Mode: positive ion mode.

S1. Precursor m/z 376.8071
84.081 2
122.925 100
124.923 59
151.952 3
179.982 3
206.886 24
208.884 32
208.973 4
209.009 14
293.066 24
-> Likely inorganic or metal-containing ion. Estimated probability 0.80. Eluted at 1.0 min.

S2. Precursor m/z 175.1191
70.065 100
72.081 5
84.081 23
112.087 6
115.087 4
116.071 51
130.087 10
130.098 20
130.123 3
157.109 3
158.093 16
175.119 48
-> Likely Arginine, NC(N)=NCCCC(N)C(=O)O (C6H14N4O2, [M+H]+). Likely class: Carboxylic acids and derivatives. Estimated probability 0.83. Eluted at 1.0 min.
Candidates for C6H14N4O2 [M+H]+, with the chance of each: Arginine, NC(N)=NCCCC(N)C(=O)O (0.83) | other (0.17)
Peak formulas, by exact mass: 70.065: C4H8N+ | 72.081: C4H10N+ | 84.081: C5H10N+ loss of CH5N3O2 | 112.087: C5H10N3+ loss of CH5NO2 | 115.087: C5H11N2O+ loss of CH4N2O | 116.071: C5H10NO2+ (piece *CCCC(N)C(=O)O) | 130.098: C5H12N3O+ loss of CH3NO | 158.093: C6H12N3O2+ loss of NH3 | 175.119: C6H15N4O2+ (precursor)

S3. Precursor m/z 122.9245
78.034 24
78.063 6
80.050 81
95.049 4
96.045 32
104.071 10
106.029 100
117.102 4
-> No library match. No confident formula. Eluted at 1.0 min.

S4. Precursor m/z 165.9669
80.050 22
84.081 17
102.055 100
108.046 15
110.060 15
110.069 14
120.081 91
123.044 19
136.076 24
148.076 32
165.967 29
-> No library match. No confident formula. Eluted at 1.1 min.

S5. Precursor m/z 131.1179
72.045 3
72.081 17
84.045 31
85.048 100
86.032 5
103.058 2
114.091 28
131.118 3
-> The ion is C6H15N2O+. Some main peaks are unassigned, so the spectrum may be mixed. Eluted at 1.1 min.

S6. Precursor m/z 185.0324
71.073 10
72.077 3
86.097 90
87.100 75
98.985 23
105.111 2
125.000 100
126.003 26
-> Best ion formula, uncertain: C5H10KN2O3+. Another ion of the same compound would help confirm this. Eluted at 1.1 min.

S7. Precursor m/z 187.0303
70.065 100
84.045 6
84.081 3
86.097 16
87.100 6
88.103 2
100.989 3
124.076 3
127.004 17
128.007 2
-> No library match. No confident formula. By mass alone: 84.045 C4H6NO+. Eluted at 1.1 min.

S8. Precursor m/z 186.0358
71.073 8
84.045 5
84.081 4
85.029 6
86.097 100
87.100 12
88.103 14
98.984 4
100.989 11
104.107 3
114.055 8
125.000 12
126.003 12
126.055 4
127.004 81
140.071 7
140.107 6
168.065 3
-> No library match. No confident formula. By mass alone: 114.055 C5H8NO2+, 85.029 C4H5O2+. Eluted at 1.1 min.

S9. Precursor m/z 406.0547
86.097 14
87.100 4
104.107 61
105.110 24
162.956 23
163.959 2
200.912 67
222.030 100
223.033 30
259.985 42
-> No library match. No confident formula. By mass alone: 104.107 C5H14NO+, 86.097 C5H12N+. Possible markers: 104.107 (choline). Eluted at 1.1 min.

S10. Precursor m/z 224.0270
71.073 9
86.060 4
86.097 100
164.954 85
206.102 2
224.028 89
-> [M+K]+ of C5H14NO4P; best candidate, uncertain: Phosphocholine, C[N+](C)(C)CCOP(=O)([O-])O. The selected precursor is its M+2 isotope peak. Estimated probability 0.51. Eluted at 1.1 min.

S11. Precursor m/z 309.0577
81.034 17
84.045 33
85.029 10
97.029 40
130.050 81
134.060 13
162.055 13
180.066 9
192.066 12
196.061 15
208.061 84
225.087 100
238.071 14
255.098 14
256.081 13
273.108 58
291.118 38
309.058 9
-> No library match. Tentative formulas, best first: C10H17N2O5S2+ (score 0.19, explains 75%). By mass alone: 130.050 C5H8NO3+, 97.029 C5H5O2+, 85.029 C4H5O2+, 84.045 C4H6NO+, 81.034 C5H5O+. Possible markers: 84.045 (glutamate or glutamine fragment). Eluted at 1.1 min.

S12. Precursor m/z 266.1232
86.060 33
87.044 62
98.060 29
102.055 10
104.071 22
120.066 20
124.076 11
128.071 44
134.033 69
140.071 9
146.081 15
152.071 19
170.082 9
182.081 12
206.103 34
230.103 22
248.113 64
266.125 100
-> Best ion formula, uncertain: C10H20NO7+. This scan alone may not settle the call. Estimated probability 0.70. Eluted at 1.1 min.
Peak formulas, by exact mass: 86.060: C4H8NO+ | 87.044: C4H7O2+ | 98.060: C5H8NO+ | 102.055: C4H8NO2+ | 104.071: C4H10NO2+ | 120.066: C4H10NO3+ | 124.076: C7H10NO+ | 128.071: C6H10NO2+ | 140.071: C7H10NO2+ | 146.081: C6H12NO3+ | 152.071: C8H10NO2+ | 170.082: C8H12NO3+ loss of C2H8O4 | 182.081: C9H12NO3+ loss of CH8O4 | 206.103: C8H16NO5+ loss of C2H4O2 | 230.103: C10H16NO5+ loss of 2 H2O | 248.113: C10H18NO6+ loss of H2O | 266.125: C10H20NO7+ (precursor)

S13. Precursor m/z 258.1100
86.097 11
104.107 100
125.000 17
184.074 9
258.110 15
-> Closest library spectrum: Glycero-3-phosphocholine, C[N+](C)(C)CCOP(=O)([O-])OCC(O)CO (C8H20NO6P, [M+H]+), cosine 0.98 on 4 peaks; too weak to name it. Tentative formulas, best first: C8H21NO6P+ (score 0.60, explains 100%); C10H21KNO4+ (score 0.09, explains 100%). Assuming C8H21NO6P+: main product ions: 184.074 C5H15NO4P+, 125.000 C2H6O4P+, 104.107 C5H14NO+, 86.097 C5H12N+. Eluted at 1.1 min.

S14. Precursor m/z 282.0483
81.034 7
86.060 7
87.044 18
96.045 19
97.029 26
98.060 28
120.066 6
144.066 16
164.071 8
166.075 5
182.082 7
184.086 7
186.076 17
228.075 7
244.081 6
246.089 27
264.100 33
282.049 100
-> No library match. No confident formula. By mass alone: 144.066 C6H10NO3+, 120.066 C4H10NO3+, 98.060 C5H8NO+, 97.029 C5H5O2+, 96.045 C5H6NO+, 87.044 C4H7O2+, 86.060 C4H8NO+, 81.034 C5H5O+. Eluted at 1.1 min.

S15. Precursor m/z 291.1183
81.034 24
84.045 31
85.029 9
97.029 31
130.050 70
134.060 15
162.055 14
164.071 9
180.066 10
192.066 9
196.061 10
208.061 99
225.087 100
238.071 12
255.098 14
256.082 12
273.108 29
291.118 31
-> Likely formula C11H18N2O7 ([M+H]+, ion C11H19N2O7+). Likely class: Carboxylic acids and derivatives. Estimated probability 0.75. Eluted at 1.1 min.
Candidates, with the chance of each: Chrysopine, NC(=O)CCC1NCC2(OCC(O)C(O)C2O)OC1=O as [M+H]+ (0.25) | NC(=O)CCC(NCC(=O)C(O)C(O)C(O)CO)C(=O)O as [M+H-H2O]+ (0.21) | other (0.54)
Peak formulas, by exact mass: 81.034: C5H5O+ | 84.045: C4H6NO+ | 85.029: C4H5O2+ | 97.029: C5H5O2+ | 130.050: C5H8NO3+ | 134.060: C8H8NO+ | 162.055: C9H8NO2+ | 164.071: C9H10NO2+ | 180.066: C9H10NO3+ | 192.066: C10H10NO3+ loss of CH9NO4 | 196.061: C9H10NO4+ loss of C2H9NO3 | 208.061: C10H10NO4+ loss of CH9NO3 | 225.087: C10H13N2O4+ loss of CH6O3 | 238.071: C11H12NO5+ loss of 2 H2O + NH3 | 255.098: C11H15N2O5+ loss of 2 H2O | 256.082: C11H14NO6+ loss of H2O + NH3 | 273.108: C11H17N2O6+ loss of H2O | 291.118: C11H19N2O7+ (precursor)

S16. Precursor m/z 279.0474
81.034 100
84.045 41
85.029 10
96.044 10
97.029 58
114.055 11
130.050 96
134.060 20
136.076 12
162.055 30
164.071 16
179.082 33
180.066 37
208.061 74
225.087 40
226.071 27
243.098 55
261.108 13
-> Best ion formula, uncertain: C11H12NaO7+. Another ion of the same compound would help confirm this. Some main peaks are unassigned, so the spectrum may be mixed. Eluted at 1.2 min.

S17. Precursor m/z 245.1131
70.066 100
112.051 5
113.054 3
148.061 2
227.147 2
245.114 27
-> [M+H]+ of C10H16N2O5; a weak lead is Prolylglutamic acid, O=C(O)CCC(NC(=O)C1CCCN1)C(=O)O or something close to it. Likely class: Carboxylic acids and derivatives. Estimated probability 0.52. Eluted at 1.2 min.
Candidates for C10H16N2O5 [M+H]+, with the chance of each: Prolylglutamic acid, O=C(O)CCC(NC(=O)C1CCCN1)C(=O)O (0.52) | other (0.48)
Peak formulas, by exact mass: 70.066: C4H8N+ | 245.114: C10H17N2O5+ (precursor)

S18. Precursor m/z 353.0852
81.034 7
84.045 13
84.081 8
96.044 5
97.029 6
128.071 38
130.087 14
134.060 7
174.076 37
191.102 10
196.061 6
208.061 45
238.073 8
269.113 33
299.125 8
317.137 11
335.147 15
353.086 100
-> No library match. No confident formula. By mass alone: 130.087 C6H12NO2+, 128.071 C6H10NO2+, 97.029 C5H5O2+, 96.044 C5H6NO+, 84.081 C5H10N+, 84.045 C4H6NO+, 81.034 C5H5O+. Possible markers: 84.081 (lysine or pipecolate immonium), 84.045 (glutamate or glutamine fragment). Eluted at 1.2 min.

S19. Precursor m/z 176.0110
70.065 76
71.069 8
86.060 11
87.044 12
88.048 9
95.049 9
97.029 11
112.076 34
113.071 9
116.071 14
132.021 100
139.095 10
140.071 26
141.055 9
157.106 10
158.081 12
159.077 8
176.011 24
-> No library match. No confident formula. Precursor loses CO2 to 132.021. By mass alone: 97.029 C5H5O2+, 95.049 C6H7O+, 87.044 C4H7O2+. Eluted at 1.2 min.

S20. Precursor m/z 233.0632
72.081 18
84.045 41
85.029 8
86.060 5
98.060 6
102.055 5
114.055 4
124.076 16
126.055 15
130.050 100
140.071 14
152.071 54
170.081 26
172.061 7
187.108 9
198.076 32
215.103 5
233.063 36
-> Best ion formula, uncertain: C7H14NaO7+. Another ion of the same compound would help confirm this. Some main peaks are unassigned, so the spectrum may be mixed. Eluted at 1.2 min.

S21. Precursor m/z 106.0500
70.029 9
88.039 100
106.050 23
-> Likely SERINE, NC(CO)C(=O)O (C3H7NO3, [M+H]+). Likely class: Carboxylic acids and derivatives. Estimated probability 0.75. Eluted at 1.2 min.
Candidates for C3H7NO3 [M+H]+, with the chance of each: SERINE, NC(CO)C(=O)O (0.75) | other (0.25)
Peak formulas, by exact mass: 70.029: C3H4NO+ loss of 2 H2O | 88.039: C3H6NO2+ loss of H2O | 106.050: C3H8NO3+ (precursor)

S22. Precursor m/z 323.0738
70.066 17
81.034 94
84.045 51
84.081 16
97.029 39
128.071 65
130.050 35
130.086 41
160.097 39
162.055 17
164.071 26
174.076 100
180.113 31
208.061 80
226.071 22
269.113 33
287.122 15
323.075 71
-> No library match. No confident formula. By mass alone: 160.097 C7H14NO3+, 130.086 C6H12NO2+, 130.050 C5H8NO3+, 128.071 C6H10NO2+, 97.029 C5H5O2+, 84.081 C5H10N+, 84.045 C4H6NO+, 81.034 C5H5O+, 70.066 C4H8N+. Possible markers: 84.081 (lysine or pipecolate immonium), 84.045 (glutamate or glutamine fragment), 70.066 (proline immonium). Eluted at 1.2 min.

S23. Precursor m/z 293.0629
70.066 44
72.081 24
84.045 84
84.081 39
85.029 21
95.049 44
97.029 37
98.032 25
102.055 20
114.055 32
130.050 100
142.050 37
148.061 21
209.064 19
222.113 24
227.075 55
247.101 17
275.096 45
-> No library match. No confident formula. By mass alone: 142.050 C6H8NO3+, 130.050 C5H8NO3+, 114.055 C5H8NO2+, 102.055 C4H8NO2+, 97.029 C5H5O2+, 95.049 C6H7O+, 85.029 C4H5O2+, 84.081 C5H10N+, 84.045 C4H6NO+, 72.081 C4H10N+, 70.066 C4H8N+. Possible markers: 84.081 (lysine or pipecolate immonium), 84.045 (glutamate or glutamine fragment), 70.066 (proline immonium). Eluted at 1.2 min.

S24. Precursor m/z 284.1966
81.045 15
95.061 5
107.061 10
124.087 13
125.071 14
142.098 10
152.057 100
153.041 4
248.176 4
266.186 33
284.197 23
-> Best ion formula, uncertain: C14H26N3O3+. This scan alone may not settle the call. Eluted at 1.2 min.

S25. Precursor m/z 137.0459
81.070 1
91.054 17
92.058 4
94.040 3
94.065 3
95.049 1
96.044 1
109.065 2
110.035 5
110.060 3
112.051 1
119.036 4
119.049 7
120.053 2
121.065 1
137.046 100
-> The ion is C5H5N4O+. Eluted at 1.2 min.

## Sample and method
Sample origin: Solanum lycopersicum
MS platform: Q Exactive
Method: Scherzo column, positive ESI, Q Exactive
Material: Locular Tissue
Extract: methanol-water (1:1)
Dataset: Tomato Endophyte Positive Mode
Accession: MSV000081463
